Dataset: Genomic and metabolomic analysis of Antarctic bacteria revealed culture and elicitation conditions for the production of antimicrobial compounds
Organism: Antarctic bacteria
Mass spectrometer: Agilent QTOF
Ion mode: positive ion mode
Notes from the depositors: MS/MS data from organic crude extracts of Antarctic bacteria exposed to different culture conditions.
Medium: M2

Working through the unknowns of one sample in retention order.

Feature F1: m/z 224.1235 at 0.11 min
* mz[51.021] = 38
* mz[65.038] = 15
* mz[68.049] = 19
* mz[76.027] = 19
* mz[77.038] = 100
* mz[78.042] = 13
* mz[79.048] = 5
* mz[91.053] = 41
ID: Fragments with one fitting formula: 68.049 C4H6N+. Tentative formulas, best first: C7H18N3O5+ 0.36.

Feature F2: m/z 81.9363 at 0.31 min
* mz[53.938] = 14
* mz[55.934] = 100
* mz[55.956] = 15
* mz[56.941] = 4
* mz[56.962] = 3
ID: Likely inorganic or metal-containing ion.

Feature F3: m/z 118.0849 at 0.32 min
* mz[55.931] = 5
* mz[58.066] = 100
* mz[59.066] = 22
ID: Composition C5H12NO2+; not identified further.
Assigned peaks: 58.066 C3H8N+ (loss of C2H4O2)

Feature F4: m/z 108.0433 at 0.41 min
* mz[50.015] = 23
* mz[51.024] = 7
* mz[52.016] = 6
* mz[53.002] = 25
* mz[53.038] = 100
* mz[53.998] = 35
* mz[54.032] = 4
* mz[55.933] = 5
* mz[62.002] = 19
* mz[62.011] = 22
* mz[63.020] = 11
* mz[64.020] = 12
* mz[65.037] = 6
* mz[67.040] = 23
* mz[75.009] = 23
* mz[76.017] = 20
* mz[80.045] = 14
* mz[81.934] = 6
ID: Ion C6H6NO+, likely [M+H]+ of C6H5NO; structure open.
Assigned peaks: 65.037 C5H5+ (loss of HNCO); 62.002 C4N+ (loss of C2H6O); 54.032 C3H4N+ (loss of C3H2O); 53.998 C2NO+ (loss of C4H6); 53.038 C4H5+ (loss of C2HNO); 53.002 C3HO+ (loss of C3H5N); 51.024 C4H3+ (loss of C2H3NO)

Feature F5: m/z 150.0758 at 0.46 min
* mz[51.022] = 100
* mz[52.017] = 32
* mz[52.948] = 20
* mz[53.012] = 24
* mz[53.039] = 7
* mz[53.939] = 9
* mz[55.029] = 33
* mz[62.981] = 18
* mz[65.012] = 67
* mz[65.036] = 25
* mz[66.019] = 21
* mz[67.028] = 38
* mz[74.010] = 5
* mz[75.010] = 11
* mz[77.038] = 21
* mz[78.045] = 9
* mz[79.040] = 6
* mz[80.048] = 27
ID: Ion C6H8N5+, likely [M+H]+ of C6H7N5; structure open.
Assigned peaks: 67.028 C3H3N2+ (loss of C3H5N3); 55.029 C2H3N2+ (loss of C4H5N3); 53.012 C2HN2+ (loss of C4H7N3); 52.017 C3H2N+ (loss of C3H6N4)

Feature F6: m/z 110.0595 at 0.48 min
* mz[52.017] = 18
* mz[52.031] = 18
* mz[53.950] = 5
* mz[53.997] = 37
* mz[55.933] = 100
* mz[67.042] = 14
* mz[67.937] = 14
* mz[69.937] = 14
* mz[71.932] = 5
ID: Ion C6H8NO+, likely [M+H]+ of C6H7NO; structure open. Some main peaks are unassigned, so the spectrum may be mixed.

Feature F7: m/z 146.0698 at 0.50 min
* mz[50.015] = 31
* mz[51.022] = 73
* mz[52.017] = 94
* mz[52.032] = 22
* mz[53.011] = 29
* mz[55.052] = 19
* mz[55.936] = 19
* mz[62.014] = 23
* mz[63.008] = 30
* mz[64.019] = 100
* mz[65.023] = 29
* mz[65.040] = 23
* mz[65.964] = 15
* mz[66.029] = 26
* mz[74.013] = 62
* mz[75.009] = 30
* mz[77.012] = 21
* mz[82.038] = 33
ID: Tentative formulas, best first: C8H8N3+ 0.52. If right, neutral C8H7N3, [M+H]+. If C8H8N3+: assigned ions: 82.038 C3H4N3+, 77.012 C4HN2+, 64.019 C4H2N+, 52.017 C3H2N+, 51.022 C4H3+. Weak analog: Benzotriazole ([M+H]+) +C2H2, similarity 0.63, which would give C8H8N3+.

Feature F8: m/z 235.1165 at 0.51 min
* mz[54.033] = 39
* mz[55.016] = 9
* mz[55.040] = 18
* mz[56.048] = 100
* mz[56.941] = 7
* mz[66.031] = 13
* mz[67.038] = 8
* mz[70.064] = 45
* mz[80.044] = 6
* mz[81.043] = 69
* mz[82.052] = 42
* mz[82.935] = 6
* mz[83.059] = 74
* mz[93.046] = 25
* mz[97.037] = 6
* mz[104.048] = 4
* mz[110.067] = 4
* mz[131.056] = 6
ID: Tentatively Cyclo(his-pro), O=C1C(Cc2cnc[nH]2)N=C(O)C2CCCN12 or a related isomer (C11H14N4O2, [M+H]+).
Structure candidates for C11H14N4O2 [M+H]+, most likely first: Cyclo(his-pro), O=C1C(Cc2cnc[nH]2)N=C(O)C2CCCN12 (0.35); none of these (0.65)
Assigned peaks: 93.046 C5H5N2+; 83.059 C4H7N2+; 81.043 C4H5N2+; 70.064 C4H8N+; 56.048 C3H6N+; 54.033 C3H4N+
